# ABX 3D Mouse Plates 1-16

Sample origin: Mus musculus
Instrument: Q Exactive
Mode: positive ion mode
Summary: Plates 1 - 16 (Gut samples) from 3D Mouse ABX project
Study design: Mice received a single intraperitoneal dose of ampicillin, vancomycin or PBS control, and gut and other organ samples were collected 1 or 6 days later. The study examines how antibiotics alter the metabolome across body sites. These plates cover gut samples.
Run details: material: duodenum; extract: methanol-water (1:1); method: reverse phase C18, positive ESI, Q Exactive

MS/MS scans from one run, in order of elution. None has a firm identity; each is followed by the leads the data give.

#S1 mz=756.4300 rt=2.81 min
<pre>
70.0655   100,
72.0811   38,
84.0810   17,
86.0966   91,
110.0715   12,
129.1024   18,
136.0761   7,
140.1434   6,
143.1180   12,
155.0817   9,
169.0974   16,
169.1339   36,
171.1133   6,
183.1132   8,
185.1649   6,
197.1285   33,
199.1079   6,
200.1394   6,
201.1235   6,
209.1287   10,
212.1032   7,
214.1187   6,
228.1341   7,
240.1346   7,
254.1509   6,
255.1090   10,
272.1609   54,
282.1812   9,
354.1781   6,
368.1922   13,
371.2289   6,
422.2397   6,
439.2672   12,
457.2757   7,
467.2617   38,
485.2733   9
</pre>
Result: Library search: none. Formula: undetermined. Low-mass fragments fit 171.1133 C8H15N2O2+, 169.1339 C9H17N2O+, 169.0974 C8H13N2O2+, 155.0817 C7H11N2O2+, 143.1180 C7H15N2O+, 140.1434 C9H18N+, 136.0761 C8H10NO+, 110.0715 C5H8N3+, 86.0966 C5H12N+, 84.0810 C5H10N+, 72.0811 C4H10N+, 70.0655 C4H8N+. Possible markers: 86.0966 (leucine or isoleucine immonium), 84.0810 (lysine or pipecolate immonium), 70.0655 (proline immonium).

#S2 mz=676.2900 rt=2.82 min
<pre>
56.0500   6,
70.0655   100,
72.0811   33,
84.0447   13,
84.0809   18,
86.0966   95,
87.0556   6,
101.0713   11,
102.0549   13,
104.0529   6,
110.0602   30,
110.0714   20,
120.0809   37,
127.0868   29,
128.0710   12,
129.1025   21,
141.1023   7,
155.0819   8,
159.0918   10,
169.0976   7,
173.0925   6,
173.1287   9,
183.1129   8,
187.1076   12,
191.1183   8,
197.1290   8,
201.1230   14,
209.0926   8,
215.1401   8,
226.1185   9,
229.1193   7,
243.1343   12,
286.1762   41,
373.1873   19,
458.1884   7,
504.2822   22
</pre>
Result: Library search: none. Formula: undetermined. Low-mass fragments fit 173.1287 C8H17N2O2+, 173.0925 C7H13N2O3+, 169.0976 C8H13N2O2+, 159.0918 C10H11N2+, 155.0819 C7H11N2O2+, 141.1023 C7H13N2O+, 128.0710 C6H10NO2+, 127.0868 C6H11N2O+, 120.0809 C8H10N+, 110.0714 C5H8N3+, 110.0602 C6H8NO+, 102.0549 C4H8NO2+, 101.0713 C4H9N2O+, 87.0556 C3H7N2O+, 86.0966 C5H12N+, 84.0809 C5H10N+, 84.0447 C4H6NO+, 72.0811 C4H10N+, 70.0655 C4H8N+, 56.0500 C3H6N+. Possible markers: 120.0809 (phenylalanine immonium), 110.0714 (histidine immonium), 86.0966 (leucine or isoleucine immonium).

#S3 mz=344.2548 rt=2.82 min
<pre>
70.0655   12 C4H8N+,
72.0811   47 C4H10N+,
86.0966   100 C5H12N+,
120.0809   6 C8H10N+,
185.1650   63 C10H21N2O+ (C7H13NO3 lost),
199.1806   4 C11H23N2O+ (C6H11NO3 lost),
213.1600   24 C11H21N2O2+ (C6H13NO2 lost),
231.1708   4 C11H23N2O3+ (C6H11NO lost),
245.1862   5 C12H25N2O3+ (C5H9NO lost)
</pre>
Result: [M+H]+ of C17H33N3O4; a weak lead is Val-Leu-Ile, CCC(C)C(NC(=O)C(CC(C)C)NC(=O)C(N)C(C)C)C(=O)O or something close to it. Likely class: Polypeptides. Estimated probability 0.52.
Structure candidates for C17H33N3O4 [M+H]+, most likely first: Val-Ile-Ile, CCC(C)C(NC(=O)C(NC(=O)C(N)C(C)C)C(C)CC)C(=O)O, p=6%; Val-Ile-Leu, CCC(C)C(NC(=O)C(N)C(C)C)C(=O)NC(CC(C)C)C(=O)O, p=4%; Val-Leu-Ile, CCC(C)C(NC(=O)C(CC(C)C)NC(=O)C(N)C(C)C)C(=O)O, p=3%; something else, p=87%

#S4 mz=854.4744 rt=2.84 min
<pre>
70.0655   81 C4H8N+,
84.0447   28 C4H6NO+,
86.0965   100 C5H12N+,
89.0710   20 C3H9N2O+,
101.0711   50 C4H9N2O+,
115.0867   22 C5H11N2O+,
129.0660   33 C5H9N2O2+,
129.1022   20,
155.0816   27 C7H11N2O2+,
169.1340   20 C9H17N2O+,
181.0610   18 C8H9N2O3+,
183.1133   14 C9H15N2O2+,
187.1077   29 C8H15N2O3+,
197.1285   21 C10H17N2O2+,
200.1032   97 C8H14N3O3+,
200.1397   47 C9H18N3O2+,
213.0871   16 C9H13N2O4+,
217.1290   17 C8H17N4O3+,
225.0993   14 C9H13N4O3+,
226.0830   19,
226.1187   19 C10H16N3O3+,
228.1345   47 C10H18N3O3+,
242.1504   15 C11H20N3O3+,
243.1091   39 C9H15N4O4+,
285.1921   15 C13H25N4O3+,
294.1452   14 C14H20N3O4+,
297.1199   14,
311.1717   15,
314.1467   24,
339.1652   22,
341.2190   14,
356.1927   19,
538.2618   27,
555.2910   22,
651.3480   16,
668.3817   18 C27H54N7O12+ (C10H10N4 lost)
</pre>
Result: C37H64N11O12+; most likely C37H63N11O12 as [M+H]+. No structure assigned. Estimated probability 0.89.

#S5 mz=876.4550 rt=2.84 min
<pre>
70.0655   95 C4H8N+,
72.0813   20 C4H10N+,
74.0601   8 C3H8NO+,
84.0445   9 C4H6NO+,
84.0808   37 C5H10N+,
86.0966   100 C5H12N+,
98.0604   8 C5H8NO+,
101.0708   8 C4H9N2O+,
110.0715   27 C5H8N3+,
120.0806   20 C8H10N+,
126.0546   6 C6H8NO2+,
127.0870   6 C6H11N2O+,
129.1022   38,
155.0823   10 C7H11N2O2+,
159.0782   6 C9H12NaO+,
159.0924   7 C10H11N2+,
171.1133   7 C8H15N2O2+,
181.0605   6 C8H9N2O3+,
181.0978   7 C9H13N2O2+,
183.1131   6 C9H15N2O2+,
185.0927   6 C8H13N2O3+,
197.1287   8 C10H17N2O2+,
202.0893   5,
213.0877   6,
226.1560   13,
240.0993   6,
322.1481   13,
350.1415   6,
356.0480   7,
419.1657   26,
436.1929   30,
464.1862   8,
549.2761   23,
660.1651   7,
753.0437   6,
876.4487   33 precursor
</pre>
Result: C37H63N11NaO12+; most likely C37H63N11O12 as [M+Na]+. No structure assigned. This ion alone may not settle the call. Estimated probability 0.83.

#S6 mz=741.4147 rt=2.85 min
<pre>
70.0655   100 C4H8N+,
72.0812   15 C4H10N+,
84.0446   6 C4H6NO+,
84.0810   6 C5H10N+,
86.0966   47 C5H12N+,
102.0551   7 C4H8NO2+,
110.0714   9 C5H8N3+,
120.0808   8 C8H10N+,
129.1022   9,
173.0556   5 C6H9N2O4+,
185.1652   9 C10H21N2O+,
190.0826   10 C6H12N3O4+,
197.1282   5 C10H17N2O2+,
199.1079   38 C9H15N2O3+,
213.1605   4 C11H21N2O2+,
227.1030   73 C10H15N2O4+,
228.1347   7 C10H18N3O3+,
303.1660   9 C12H23N4O5+,
340.1876   20,
454.2321   6,
529.2624   37 C22H37N6O9+
</pre>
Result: C33H57N8O11+; most likely C33H56N8O11 as [M+H]+. No structure assigned. Likely class: Polypeptides. Estimated probability 0.75.

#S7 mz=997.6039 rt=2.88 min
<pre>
70.0655   22 C4H8N+,
72.0811   8 C4H10N+,
84.0810   100 C5H10N+,
86.0966   38 C5H12N+,
129.1024   33,
141.1026   7 C7H13N2O+,
169.1339   13 C9H17N2O+,
183.1493   11 C10H19N2O+,
197.1284   6 C10H17N2O2+,
197.1655   15 C11H21N2O+,
228.1352   8 C10H18N3O3+,
272.1614   10,
368.1936   6,
441.3192   5
</pre>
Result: Best ion formula, uncertain: C45H81N12O13+. Estimated probability 0.57.

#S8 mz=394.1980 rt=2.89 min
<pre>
70.0655   26 C4H8N+,
72.0811   13 C4H10N+,
84.0447   5 C4H6NO+,
84.0810   8 C5H10N+,
86.0966   100 C5H12N+,
87.0998   4,
104.0530   4,
110.0714   6 C5H8N3+,
120.0809   70 C8H10N+,
121.0844   6,
129.1024   7,
130.0651   6 C9H8N+,
132.1021   5 C6H14NO2+,
143.1181   10 C7H15N2O+,
166.0866   15 C9H12NO2+,
175.0866   8 C10H11N2O+,
183.1132   11 C9H15N2O2+,
200.1395   9 C9H18N3O2+ (C10H10O4 lost),
201.1238   13 C9H17N2O3+ (C10H11NO3 lost),
217.0978   5 C12H13N2O2+ (C7H15NO4 lost),
223.1078   7 C11H15N2O3+ (C8H13NO3 lost),
229.1186   11 C10H17N2O4+ (C9H11NO2 lost),
234.1238   5 C12H16N3O2+ (C7H12O4 lost),
235.1081   29 C12H15N2O3+ (C7H13NO3 lost),
281.1134   5 C13H17N2O5+ (C6H11NO lost),
282.1425   4
</pre>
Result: C19H28N3O6+; most likely C19H27N3O6 as [M+H]+. No structure assigned. Likely class: Polypeptides. Estimated probability 0.98.
Structure candidates for C19H27N3O6 [M+H]+, most likely first: Asp-Phe-Ile, CCC(C)C(NC(=O)C(Cc1ccccc1)NC(=O)C(N)CC(=O)O)C(=O)O, p=17%; Asp-Ile-Phe, CCC(C)C(NC(=O)C(N)CC(=O)O)C(=O)NC(Cc1ccccc1)C(=O)O, p=4%; something else, p=79%

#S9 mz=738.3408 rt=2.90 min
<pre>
60.0448   4 C2H6NO+,
70.0655   100 C4H8N+,
72.0811   34 C4H10N+,
84.0446   16 C4H6NO+,
84.0810   18 C5H10N+,
86.0966   79 C5H12N+,
87.0556   9 C3H7N2O+,
101.0711   12 C4H9N2O+,
102.0551   13 C4H8NO2+,
110.0715   28 C5H8N3+,
116.0709   8 C5H10NO2+,
120.0809   46 C8H10N+,
129.1023   20,
136.0762   14 C8H10NO+,
147.0764   5 C5H11N2O3+,
155.0819   4 C7H11N2O2+,
169.1338   4 C9H17N2O+,
173.1290   14 C8H17N2O2+,
183.1499   5 C10H19N2O+,
201.1236   12 C9H17N2O3+,
205.0978   8 C11H13N2O2+,
215.1392   9 C10H19N2O3+,
225.0982   8,
244.1301   10,
245.1136   7,
263.1404   7,
363.1648   10,
538.2665   8,
738.3417   19 precursor
</pre>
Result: Best ion formula, uncertain: C34H49N7NaO10+. This ion alone may not settle the call. Estimated probability 0.50.

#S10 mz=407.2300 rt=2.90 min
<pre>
70.0655   31 C4H8N+,
72.0811   18 C4H10N+,
74.0604   4 C3H8NO+,
83.0605   8 C4H7N2+,
84.0446   15 C4H6NO+,
84.0810   11 C5H10N+,
86.0966   100 C5H12N+,
101.0711   5 C4H9N2O+,
102.0551   7 C4H8NO2+,
110.0715   9 C5H8N3+,
120.0809   49 C8H10N+,
129.0659   6 C5H9N2O2+,
129.1022   14,
130.0648   4 C9H8N+,
132.1020   13 C6H14NO2+,
159.0919   6 C10H11N2+,
166.0865   27 C9H12NO2+,
196.1447   24 C10H18N3O+,
197.1288   19 C10H17N2O2+,
201.1236   5 C9H17N2O3+,
214.1552   11 C10H20N3O2+ (C10H11NO3 lost),
215.1393   12 C10H19N2O3+ (C10H12N2O2 lost),
224.1395   8 C11H18N3O2+ (C9H13NO3 lost),
231.1134   8 C13H15N2O2+ (C7H16N2O3 lost),
242.1509   5 C11H20N3O3+ (C9H11NO2 lost),
243.1340   6 C11H19N2O4+ (C9H12N2O lost),
389.2186   6 C20H29N4O4+ (H2O lost)
</pre>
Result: [M+H]+ of C20H30N4O5; a weak lead is Gln-Leu-Phe, CC(C)CC(NC(=O)C(N)CCC(N)=O)C(=O)NC(Cc1ccccc1)C(=O)O or something close to it. Likely class: Polypeptides. Estimated probability 0.52.

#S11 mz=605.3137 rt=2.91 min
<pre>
55.0548   7 C4H7+,
70.0655   48 C4H8N+,
72.0811   88 C4H10N+,
73.0844   4,
84.0447   5 C4H6NO+,
84.0809   17 C5H10N+,
86.0966   100 C5H12N+,
87.0554   4 C3H7N2O+,
87.0999   5,
102.0550   4 C4H8NO2+,
110.0714   9 C5H8N3+,
120.0809   7 C8H10N+,
129.1023   23,
131.0815   9 C5H11N2O2+,
132.1021   6 C6H14NO2+,
136.0762   4 C8H10NO+,
157.0610   4 C6H9N2O3+,
157.1336   5 C8H17N2O+,
159.0764   15 C6H11N2O3+,
171.1495   25 C9H19N2O+,
172.0717   6 C6H10N3O3+,
183.1492   4 C10H19N2O+,
187.0715   5 C7H11N2O4+,
199.1440   6 C10H19N2O2+,
201.1236   9 C9H17N2O3+,
203.0661   5 C7H11N2O5+,
229.1554   7 C11H21N2O3+,
247.1287   4 C10H19N2O5+,
272.1604   5 C12H22N3O4+,
326.2070   7 C16H28N3O4+
</pre>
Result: C25H45N6O11+; most likely C25H44N6O11 as [M+H]+. No structure assigned. This scan alone may not settle the call. Estimated probability 0.75.

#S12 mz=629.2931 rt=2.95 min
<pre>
70.0655   100 C4H8N+,
72.0811   25 C4H10N+,
84.0445   10 C4H6NO+,
84.0810   11 C5H10N+,
86.0966   82 C5H12N+,
87.0556   5 C3H7N2O+,
101.0710   4 C4H9N2O+,
102.0550   9 C4H8NO2+,
110.0713   10 C5H8N3+,
113.0711   12 C5H9N2O+,
116.0707   27 C5H10NO2+,
120.0807   10 C8H10N+,
129.1023   13,
141.1023   5 C7H13N2O+,
143.1186   5 C7H15N2O+,
155.0821   6 C7H11N2O2+,
159.0918   4 C10H11N2+,
161.0745   8 C6H13N2OS+,
171.1127   5 C8H15N2O2+,
183.1496   5 C10H19N2O+,
185.0921   21 C8H13N2O3+,
187.1081   6 C8H15N2O3+,
189.0695   14,
199.1081   4 C9H15N2O3+,
201.1231   6 C9H17N2O3+,
213.0873   52 C9H13N2O4+,
215.1397   6 C10H19N2O3+,
227.1027   4 C10H15N2O4+,
229.1552   7 C11H21N2O3+,
231.0981   13 C9H15N2O5+,
302.1531   5,
328.1508   34 C14H22N3O6+
</pre>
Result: Best ion formula, uncertain: C27H45N6O9S+. Likely class: Polypeptides. Estimated probability 0.83.

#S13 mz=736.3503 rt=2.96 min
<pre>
55.0548   4 C4H7+,
70.0655   20 C4H8N+,
72.0811   100 C4H10N+,
86.0966   38 C5H12N+,
120.0809   33 C8H10N+,
169.0975   7 C8H13N2O2+,
197.0921   9 C9H13N2O3+,
201.1232   12 C9H17N2O3+,
214.1189   29 C9H16N3O3+,
229.1175   5,
230.0775   23 C8H12N3O5+,
233.1659   4 C14H21N2O+,
295.1286   14 C14H19N2O5+,
312.1172   7,
329.1458   87,
330.1487   5,
343.1622   8 C14H23N4O6+,
397.2070   6,
414.2354   15,
442.2295   10
</pre>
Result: C33H50N7O12+; most likely C33H49N7O12 as [M+H]+. No structure assigned. Estimated probability 0.72.
Structure candidates for C33H49N7O12 [M+H]+, most likely first: CCC(C)C(NC(=O)C(CC(=O)O)NC(=O)C(CC(N)=O)NC(=O)C(N)C(C)C)C(=O)NC(Cc1ccccc1)C(=O)NC(CCC(=O)O)C(=O)O (in silico), p=10%; something else, p=90%

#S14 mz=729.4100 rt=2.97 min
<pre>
70.0655   100 C4H8N+,
72.0812   29 C4H10N+,
84.0446   9 C4H6NO+,
84.0810   14 C5H10N+,
86.0966   91 C5H12N+,
87.0555   5 C3H7N2O+,
101.0709   5 C4H9N2O+,
102.0553   5 C4H8NO2+,
110.0715   10 C5H8N3+,
120.0809   15 C8H10N+,
129.1024   14,
141.1024   6 C7H13N2O+,
155.0819   5 C7H11N2O2+,
167.0818   5 C8H11N2O2+,
171.1132   5 C8H15N2O2+,
173.1288   9 C8H17N2O2+,
183.1132   9 C9H15N2O2+,
183.1493   11 C10H19N2O+,
184.1084   5 C8H14N3O2+,
186.0880   5 C7H12N3O3+,
199.1805   8 C11H23N2O+,
201.1235   8 C9H17N2O3+,
211.1437   6 C11H19N2O2+,
212.1034   25 C9H14N3O3+,
213.0870   9 C9H13N2O4+,
215.1037   6,
215.1399   5 C10H19N2O3+,
227.1754   5 C12H23N2O2+,
229.1555   5 C11H21N2O3+,
232.1291   11 C9H18N3O4+,
252.1343   10 C12H18N3O3+,
266.1501   5 C13H20N3O3+,
270.1451   14 C12H20N3O4+,
312.1541   8,
329.1820   57,
330.1852   5
</pre>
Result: Best ion formula, uncertain: C32H57N8O11+. Estimated probability 0.61.

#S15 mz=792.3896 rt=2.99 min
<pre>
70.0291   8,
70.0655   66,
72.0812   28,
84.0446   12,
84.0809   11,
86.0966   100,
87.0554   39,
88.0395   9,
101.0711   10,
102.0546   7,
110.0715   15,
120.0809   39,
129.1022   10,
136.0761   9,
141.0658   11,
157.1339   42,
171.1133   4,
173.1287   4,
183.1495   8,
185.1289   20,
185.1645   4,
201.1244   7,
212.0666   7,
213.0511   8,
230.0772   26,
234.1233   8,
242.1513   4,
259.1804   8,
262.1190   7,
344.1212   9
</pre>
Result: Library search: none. Formula: undetermined. Low-mass fragments fit 157.1339 C8H17N2O+, 141.0658 C6H9N2O2+, 136.0761 C8H10NO+, 120.0809 C8H10N+, 110.0715 C5H8N3+, 102.0546 C4H8NO2+, 101.0711 C4H9N2O+, 88.0395 C3H6NO2+, 87.0554 C3H7N2O+, 86.0966 C5H12N+, 84.0809 C5H10N+, 84.0446 C4H6NO+, 72.0812 C4H10N+, 70.0655 C4H8N+, 70.0291 C3H4NO+. Possible markers: 120.0809 (phenylalanine immonium), 110.0715 (histidine immonium), 86.0966 (leucine or isoleucine immonium).

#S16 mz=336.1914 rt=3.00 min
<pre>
70.0655   26 C4H8N+,
72.0812   8 C4H10N+,
84.0445   5 C4H6NO+,
84.0811   5 C5H10N+,
86.0966   83 C5H12N+,
120.0809   89 C8H10N+,
121.0843   4,
136.0756   8 C8H10NO+,
143.1181   100 C7H15N2O+ (C10H11NO3 lost),
166.0866   38 C9H12NO2+ (C8H14N2O2 lost),
171.1132   16 C8H15N2O2+ (C9H11NO2 lost),
173.0923   20 C7H13N2O3+ (C10H13NO lost),
177.1026   14 C10H13N2O+ (C7H13NO3 lost),
189.1235   4 C8H17N2O3+ (C9H9NO lost),
205.0971   6 C11H13N2O2+ (C6H13NO2 lost)
</pre>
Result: [M+H]+ of C17H25N3O4; a weak lead is Gly-Leu-Phe, CC(C)CC(NC(=O)CN)C(=O)NC(Cc1ccccc1)C(=O)O or something close to it. Estimated probability 0.52.
Structure candidates for C17H25N3O4 [M+H]+, most likely first: Gly-Leu-Phe, CC(C)CC(NC(=O)CN)C(=O)NC(Cc1ccccc1)C(=O)O, p=29%; Gly-Phe-Leu, CC(C)CC(NC(=O)C(Cc1ccccc1)NC(=O)CN)C(=O)O, p=5%; Gly-Phe-Ile, CCC(C)C(NC(=O)C(Cc1ccccc1)NC(=O)CN)C(=O)O, p=5%; Gly-Ile-Phe, CCC(C)C(NC(=O)CN)C(=O)NC(Cc1ccccc1)C(=O)O, p=5%; something else, p=56%
